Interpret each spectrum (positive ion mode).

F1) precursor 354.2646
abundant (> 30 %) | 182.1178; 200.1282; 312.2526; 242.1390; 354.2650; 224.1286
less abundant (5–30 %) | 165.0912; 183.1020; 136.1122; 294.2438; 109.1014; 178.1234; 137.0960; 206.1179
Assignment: By mass alone: 136.1122 C9H14N+, 109.1014 C8H13+. No formula scored well. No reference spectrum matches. RT 5.2 min.

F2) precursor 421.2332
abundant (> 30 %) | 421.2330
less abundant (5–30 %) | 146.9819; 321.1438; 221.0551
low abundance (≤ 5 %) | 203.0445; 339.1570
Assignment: No formula scored well. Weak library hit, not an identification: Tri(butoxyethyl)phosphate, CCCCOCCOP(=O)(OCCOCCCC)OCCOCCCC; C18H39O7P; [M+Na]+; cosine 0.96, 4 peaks. RT 5.3 min.

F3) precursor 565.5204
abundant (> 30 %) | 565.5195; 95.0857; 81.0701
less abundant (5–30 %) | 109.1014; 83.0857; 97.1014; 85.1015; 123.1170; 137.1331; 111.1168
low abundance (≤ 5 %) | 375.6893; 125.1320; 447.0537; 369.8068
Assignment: By mass alone: 137.1331 C10H17+, 125.1320 C9H17+, 123.1170 C9H15+, 111.1168 C8H15+, 109.1014 C8H13+, 97.1014 C7H13+, 95.0857 C7H11+, 85.1015 C6H13+, 83.0857 C6H11+, 81.0701 C6H9+. No formula scored well. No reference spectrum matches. RT 5.4 min.

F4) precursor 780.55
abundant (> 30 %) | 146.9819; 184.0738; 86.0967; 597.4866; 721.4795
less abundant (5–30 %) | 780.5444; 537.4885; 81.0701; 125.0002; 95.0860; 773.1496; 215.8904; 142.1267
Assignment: By mass alone: 95.0860 C7H11+, 86.0967 C5H12N+, 81.0701 C6H9+. No formula scored well. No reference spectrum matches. RT 5.6 min.

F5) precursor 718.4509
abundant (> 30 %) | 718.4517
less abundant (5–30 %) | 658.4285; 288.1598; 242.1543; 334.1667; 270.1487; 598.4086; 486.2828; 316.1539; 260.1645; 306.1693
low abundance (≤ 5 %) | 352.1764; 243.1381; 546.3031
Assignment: No formula scored well. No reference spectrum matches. RT 5.8 min.

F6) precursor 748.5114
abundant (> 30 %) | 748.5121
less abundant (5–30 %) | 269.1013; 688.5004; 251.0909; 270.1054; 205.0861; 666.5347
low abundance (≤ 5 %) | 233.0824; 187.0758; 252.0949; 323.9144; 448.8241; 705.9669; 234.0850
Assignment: No formula scored well. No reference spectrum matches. RT 6.6 min.

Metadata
Species: Bacillus subtilis
MS platform: Q Exactive
Study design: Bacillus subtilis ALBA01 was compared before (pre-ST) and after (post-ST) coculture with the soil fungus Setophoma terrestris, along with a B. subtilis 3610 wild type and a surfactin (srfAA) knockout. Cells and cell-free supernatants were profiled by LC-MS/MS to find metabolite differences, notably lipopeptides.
Medium: LB
Title: Bacilus subtilis fungus interaction II
Accession: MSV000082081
